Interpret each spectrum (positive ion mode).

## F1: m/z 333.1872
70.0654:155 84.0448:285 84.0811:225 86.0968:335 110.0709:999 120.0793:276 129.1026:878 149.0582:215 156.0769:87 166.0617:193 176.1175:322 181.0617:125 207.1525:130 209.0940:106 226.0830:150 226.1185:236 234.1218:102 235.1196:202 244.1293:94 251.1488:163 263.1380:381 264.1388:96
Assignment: Low-mass fragments fit 129.1026 C6H13N2O+, 86.0968 C5H12N+, 84.0811 C5H10N+, 84.0448 C4H6NO+, 70.0654 C4H8N+. Commonly read as 86.0968 (leucine or isoleucine immonium), 84.0811 (lysine or pipecolate immonium), 84.0448 (glutamate or glutamine fragment), though other structures fit. Formula: undetermined. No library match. RT 3.5 min.

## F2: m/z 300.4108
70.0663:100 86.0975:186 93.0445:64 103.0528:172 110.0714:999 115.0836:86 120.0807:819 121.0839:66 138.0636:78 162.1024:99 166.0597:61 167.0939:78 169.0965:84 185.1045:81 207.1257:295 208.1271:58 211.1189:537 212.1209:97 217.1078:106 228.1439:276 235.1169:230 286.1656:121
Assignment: Low-mass fragments fit 93.0445 C5H5N2+. Formula: undetermined. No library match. RT 3.5 min.

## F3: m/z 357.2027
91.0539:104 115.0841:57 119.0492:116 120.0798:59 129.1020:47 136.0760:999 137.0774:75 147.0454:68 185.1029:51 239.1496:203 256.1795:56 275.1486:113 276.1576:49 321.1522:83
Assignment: Low-mass fragments fit 136.0760 C8H10NO+, 120.0798 C8H10N+, 91.0539 C7H7+. Commonly read as 136.0760 (tyrosine immonium), though other structures fit. Formula: undetermined. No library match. RT 3.5 min.

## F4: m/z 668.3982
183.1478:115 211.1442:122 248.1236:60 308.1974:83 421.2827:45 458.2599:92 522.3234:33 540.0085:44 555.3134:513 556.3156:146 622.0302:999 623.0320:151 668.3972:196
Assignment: The ion is C31H54N7O9+. Much of the strong signal is not assigned to this ion. RT 3.6 min.

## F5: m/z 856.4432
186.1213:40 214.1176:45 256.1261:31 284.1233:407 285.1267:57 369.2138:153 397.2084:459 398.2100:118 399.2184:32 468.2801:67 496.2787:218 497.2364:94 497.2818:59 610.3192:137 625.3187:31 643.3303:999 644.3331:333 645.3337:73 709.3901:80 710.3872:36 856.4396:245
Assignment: C37H62N9O14+; most likely C37H61N9O14 as [M+H]+. No structure assigned. Class: Carboxylic acids and derivatives. RT 3.6 min.
Ranked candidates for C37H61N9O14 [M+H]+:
- CCC(C)C(NC(=O)C(CCC(=O)O)NC(=O)CNC(=O)C1CCCN1C(=O)C(NC(=O)C(N)CC(N)=O)C(C)C)C(=O)NC(C(=O)NC(CCC(=O)O)C(=O)O)C(C)C (in silico): 0.07
- CC(C)CC(NC(=O)C(CCC(=O)O)NC(=O)CNC(=O)C1CCCN1C(=O)C(NC(=O)C(N)CC(N)=O)C(C)C)C(=O)NC(C(=O)NC(CCC(=O)O)C(=O)O)C(C)C (in silico): 0.04
- other: 0.89
Peak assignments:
- 214.1176 = C9H16N3O3+
- 856.4396 = C37H62N9O14+ (precursor)

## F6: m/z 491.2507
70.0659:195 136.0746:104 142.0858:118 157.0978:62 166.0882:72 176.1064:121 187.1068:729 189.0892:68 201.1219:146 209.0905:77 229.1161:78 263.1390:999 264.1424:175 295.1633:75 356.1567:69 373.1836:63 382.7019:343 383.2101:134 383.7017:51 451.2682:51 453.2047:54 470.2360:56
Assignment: C24H35N4O7+; most likely C24H34N4O7 as [M+H]+. No structure assigned. This scan alone may not settle the call. RT 3.6 min.
Peak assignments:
- 70.0659 = C4H8N+
- 136.0746 = C8H10NO+
- 142.0858 = C7H12NO2+
- 157.0978 = C7H13N2O2+
- 176.1064 = C11H14NO+
- 187.1068 = C8H15N2O3+
- 201.1219 = C9H17N2O3+
- 209.0905 = C10H13N2O3+
- 263.1390 = C14H19N2O3+
- 295.1633 = C15H23N2O4+
- 383.2101 = C23H29NO4+•

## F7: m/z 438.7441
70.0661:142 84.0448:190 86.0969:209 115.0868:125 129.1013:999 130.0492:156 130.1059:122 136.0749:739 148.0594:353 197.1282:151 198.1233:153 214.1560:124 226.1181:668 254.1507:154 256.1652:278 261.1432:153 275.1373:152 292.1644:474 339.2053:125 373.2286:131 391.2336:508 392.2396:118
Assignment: Low-mass fragments fit 130.0492 C5H8NO3+, 115.0868 C5H11N2O+, 86.0969 C5H12N+, 84.0448 C4H6NO+. Commonly read as 86.0969 (leucine or isoleucine immonium), 84.0448 (glutamate or glutamine fragment), though other structures fit. Formula: undetermined. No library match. RT 3.6 min.

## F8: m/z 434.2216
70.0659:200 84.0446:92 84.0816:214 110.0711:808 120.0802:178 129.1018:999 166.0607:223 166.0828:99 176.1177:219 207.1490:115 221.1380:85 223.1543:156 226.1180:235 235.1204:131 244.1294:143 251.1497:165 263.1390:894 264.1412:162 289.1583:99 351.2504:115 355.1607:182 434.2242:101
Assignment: Low-mass fragments fit 120.0802 C8H10N+, 84.0816 C5H10N+, 84.0446 C4H6NO+, 70.0659 C4H8N+. Commonly read as 120.0802 (phenylalanine immonium), 84.0816 (lysine or pipecolate immonium), 70.0659 (proline immonium), though other structures fit. Formula: undetermined. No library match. RT 3.6 min.

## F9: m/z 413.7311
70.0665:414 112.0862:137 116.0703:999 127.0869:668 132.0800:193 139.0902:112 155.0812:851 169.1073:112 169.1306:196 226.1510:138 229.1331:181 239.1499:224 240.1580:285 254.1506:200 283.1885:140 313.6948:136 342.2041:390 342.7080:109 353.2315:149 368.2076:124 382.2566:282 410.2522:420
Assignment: Low-mass fragments fit 132.0800 C9H10N+, 127.0869 C6H11N2O+, 116.0703 C5H10NO2+, 112.0862 C5H10N3+. Formula: undetermined. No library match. RT 3.7 min.

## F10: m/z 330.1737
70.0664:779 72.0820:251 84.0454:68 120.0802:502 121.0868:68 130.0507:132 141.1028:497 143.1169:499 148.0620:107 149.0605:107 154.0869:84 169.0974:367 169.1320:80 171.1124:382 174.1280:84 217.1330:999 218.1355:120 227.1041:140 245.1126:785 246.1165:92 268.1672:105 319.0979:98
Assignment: Low-mass fragments fit 174.1280 C12H16N+, 154.0869 C8H12NO2+, 141.1028 C7H13N2O+, 120.0802 C8H10N+. Commonly read as 120.0802 (phenylalanine immonium), though other structures fit. Formula: undetermined. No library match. RT 3.7 min.

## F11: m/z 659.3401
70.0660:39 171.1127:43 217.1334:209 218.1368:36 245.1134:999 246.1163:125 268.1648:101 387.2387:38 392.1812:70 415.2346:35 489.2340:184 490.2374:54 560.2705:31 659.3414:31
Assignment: [M+H]+ of C32H46N6O9; probably CC(NC(=O)C(N)C(C)C)C(=O)N1CCCC1C(=O)NC(Cc1ccccc1)C(=O)N1CCCC1C(=O)NC(CCC(=O)O)C(=O)O or a near isomer. Class: Carboxylic acids and derivatives. RT 3.7 min.
Ranked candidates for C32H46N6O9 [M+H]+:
- CC(NC(=O)C(N)C(C)C)C(=O)N1CCCC1C(=O)NC(Cc1ccccc1)C(=O)N1CCCC1C(=O)NC(CCC(=O)O)C(=O)O: 0.80
- other: 0.20
Peak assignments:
- 171.1127 = C8H15N2O2+
- 217.1334 = C13H17N2O+
- 268.1648 = C13H22N3O3+
- 392.1812 = C19H26N3O6+
- 489.2340 = C24H33N4O7+
- 659.3414 = C32H47N6O9+ (precursor)

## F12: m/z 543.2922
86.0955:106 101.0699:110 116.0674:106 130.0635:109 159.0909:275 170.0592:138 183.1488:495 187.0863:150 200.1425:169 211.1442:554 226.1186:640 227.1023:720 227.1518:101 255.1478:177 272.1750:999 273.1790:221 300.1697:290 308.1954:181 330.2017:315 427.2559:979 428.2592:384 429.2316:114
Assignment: Tentative composition C27H39N6O6+. RT 3.7 min.
Peak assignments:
- 86.0955 = C5H12N+
- 101.0699 = C4H9N2O+
- 159.0909 = C10H11N2+
- 170.0592 = C11H8NO+
- 183.1488 = C10H19N2O+
- 187.0863 = C11H11N2O+
- 200.1425 = C14H18N+
- 211.1442 = C11H19N2O2+
- 226.1186 = C10H16N3O3+
- 255.1478 = C16H19N2O+
- 272.1750 = C16H22N3O+
- 300.1697 = C17H22N3O2+
- 308.1954 = C16H26N3O3+
- 330.2017 = C15H28N3O5+

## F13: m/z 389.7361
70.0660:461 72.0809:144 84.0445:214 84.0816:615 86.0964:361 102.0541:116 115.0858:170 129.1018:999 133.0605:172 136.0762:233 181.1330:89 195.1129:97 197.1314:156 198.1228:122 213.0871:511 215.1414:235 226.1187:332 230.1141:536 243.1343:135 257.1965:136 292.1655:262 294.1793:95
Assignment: Low-mass fragments fit 136.0762 C8H10NO+, 115.0858 C5H11N2O+, 102.0541 C4H8NO2+, 86.0964 C5H12N+, 84.0816 C5H10N+, 84.0445 C4H6NO+, 72.0809 C4H10N+, 70.0660 C4H8N+. Commonly read as 136.0762 (tyrosine immonium), 86.0964 (leucine or isoleucine immonium), 84.0816 (lysine or pipecolate immonium), though other structures fit. Formula: undetermined. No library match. RT 3.7 min.

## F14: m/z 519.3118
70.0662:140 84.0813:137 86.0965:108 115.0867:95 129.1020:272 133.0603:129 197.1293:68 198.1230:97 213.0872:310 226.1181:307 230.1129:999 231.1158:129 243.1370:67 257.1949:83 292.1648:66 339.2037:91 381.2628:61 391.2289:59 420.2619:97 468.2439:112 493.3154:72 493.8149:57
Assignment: Low-mass fragments fit 115.0867 C5H11N2O+, 86.0965 C5H12N+, 84.0813 C5H10N+. Formula: undetermined. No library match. RT 3.8 min.

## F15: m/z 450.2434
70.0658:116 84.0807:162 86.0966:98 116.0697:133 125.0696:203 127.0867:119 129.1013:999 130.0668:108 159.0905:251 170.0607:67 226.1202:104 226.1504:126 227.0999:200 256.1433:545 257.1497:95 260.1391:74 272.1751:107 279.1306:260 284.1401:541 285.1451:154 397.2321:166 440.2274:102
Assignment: Low-mass fragments fit 159.0905 C10H11N2+, 127.0867 C6H11N2O+, 116.0697 C5H10NO2+, 86.0966 C5H12N+, 84.0807 C5H10N+, 70.0658 C4H8N+. Commonly read as 159.0905 (tryptophan immonium), 84.0807 (lysine or pipecolate immonium), though other structures fit. Formula: undetermined. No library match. RT 3.9 min.

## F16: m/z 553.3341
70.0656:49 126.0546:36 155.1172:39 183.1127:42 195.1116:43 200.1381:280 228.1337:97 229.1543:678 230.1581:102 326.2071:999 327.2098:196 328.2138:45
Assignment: Tentatively CCC(C)C(NC(=O)C(N)CC(N)=O)C(=O)N1CCCC1C(=O)N1CCCC1C(=O)NC(CC(C)C)C(=O)O or a related isomer (C26H44N6O7, [M+H]+). Class: Polypeptides. RT 3.9 min.
Ranked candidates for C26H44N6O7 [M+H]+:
- CCC(C)C(NC(=O)C(N)CC(N)=O)C(=O)N1CCCC1C(=O)N1CCCC1C(=O)NC(CC(C)C)C(=O)O: 0.30
- CCC(C)C(NC(=O)C1CCCN1C(=O)C1CCCN1C(=O)C(NC(=O)C(N)CC(N)=O)C(C)CC)C(=O)O (in silico): 0.10
- other: 0.60
Peak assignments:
- 70.0656 = C4H8N+
- 183.1127 = C9H15N2O2+
- 195.1116 = C10H15N2O2+
- 200.1381 = C9H18N3O2+
- 228.1337 = C10H18N3O3+
- 229.1543 = C11H21N2O3+
- 326.2071 = C16H28N3O4+

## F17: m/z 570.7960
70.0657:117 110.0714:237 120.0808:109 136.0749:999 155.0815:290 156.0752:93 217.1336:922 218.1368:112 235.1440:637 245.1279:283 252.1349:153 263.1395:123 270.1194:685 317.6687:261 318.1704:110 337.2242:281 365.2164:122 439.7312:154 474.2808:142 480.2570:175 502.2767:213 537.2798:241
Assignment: Low-mass fragments fit 120.0808 C8H10N+, 70.0657 C4H8N+. Formula: undetermined. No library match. RT 4.0 min.

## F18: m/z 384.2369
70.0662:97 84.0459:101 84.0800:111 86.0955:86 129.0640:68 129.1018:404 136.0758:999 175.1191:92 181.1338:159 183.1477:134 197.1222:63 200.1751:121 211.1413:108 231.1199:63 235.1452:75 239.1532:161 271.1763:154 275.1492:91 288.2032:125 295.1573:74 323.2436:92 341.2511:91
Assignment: Low-mass fragments fit 136.0758 C8H10NO+, 86.0955 C5H12N+, 84.0800 C5H10N+. Commonly read as 136.0758 (tyrosine immonium), though other structures fit. Formula: undetermined. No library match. RT 4.0 min.

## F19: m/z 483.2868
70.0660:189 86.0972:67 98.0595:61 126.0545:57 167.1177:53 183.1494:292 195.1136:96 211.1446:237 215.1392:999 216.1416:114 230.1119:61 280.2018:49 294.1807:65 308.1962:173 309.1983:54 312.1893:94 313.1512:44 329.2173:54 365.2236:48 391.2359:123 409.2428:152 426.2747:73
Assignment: Low-mass fragments fit 86.0972 C5H12N+, 70.0660 C4H8N+. Commonly read as 70.0660 (proline immonium), though other structures fit. Formula: undetermined. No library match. RT 4.0 min.

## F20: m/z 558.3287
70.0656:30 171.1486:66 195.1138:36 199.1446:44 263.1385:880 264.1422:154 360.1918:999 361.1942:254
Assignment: [M+H]+ of C29H43N5O6; probably CC(C)C(N)C(=O)NC(C(=O)N1CCCC1C(=O)N1CCCC1C(=O)NC(Cc1ccccc1)C(=O)O)C(C)C or a near isomer. Class: Polypeptides. RT 4.0 min.
Ranked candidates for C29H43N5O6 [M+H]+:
- CC(C)C(N)C(=O)NC(C(=O)N1CCCC1C(=O)N1CCCC1C(=O)NC(Cc1ccccc1)C(=O)O)C(C)C: 0.79
- other: 0.21
Peak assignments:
- 171.1486 = C9H19N2O+
- 199.1446 = C10H19N2O2+
- 263.1385 = C14H19N2O3+
- 360.1918 = C19H26N3O4+

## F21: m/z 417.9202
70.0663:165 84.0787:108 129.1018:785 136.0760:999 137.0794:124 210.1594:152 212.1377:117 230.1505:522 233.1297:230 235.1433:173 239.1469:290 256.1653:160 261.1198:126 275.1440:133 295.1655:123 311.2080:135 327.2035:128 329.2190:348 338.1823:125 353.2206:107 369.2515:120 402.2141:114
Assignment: Low-mass fragments fit 136.0760 C8H10NO+. Commonly read as 136.0760 (tyrosine immonium), though other structures fit. Formula: undetermined. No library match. RT 4.0 min.

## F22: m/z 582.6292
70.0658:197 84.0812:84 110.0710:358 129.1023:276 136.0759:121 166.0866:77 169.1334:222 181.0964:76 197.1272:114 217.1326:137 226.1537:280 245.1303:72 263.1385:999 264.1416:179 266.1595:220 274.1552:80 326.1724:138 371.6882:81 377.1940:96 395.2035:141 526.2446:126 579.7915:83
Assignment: Low-mass fragments fit 136.0759 C8H10NO+, 129.1023 C6H13N2O+, 84.0812 C5H10N+, 70.0658 C4H8N+. Commonly read as 70.0658 (proline immonium), though other structures fit. Formula: undetermined. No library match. RT 4.1 min.

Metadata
Source given for the study: food fermentation metagenome
Mass spectrometer: maXis
Preparation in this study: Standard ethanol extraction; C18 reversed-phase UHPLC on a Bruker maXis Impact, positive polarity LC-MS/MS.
Material: cheddar cheese
Food category: Cheese_cow_hard
Method: C18 RP-UHPLC, positive, maXis Impact
Extract: ethanol
Data set: GFOP - Food - Plate7 cheese
Repository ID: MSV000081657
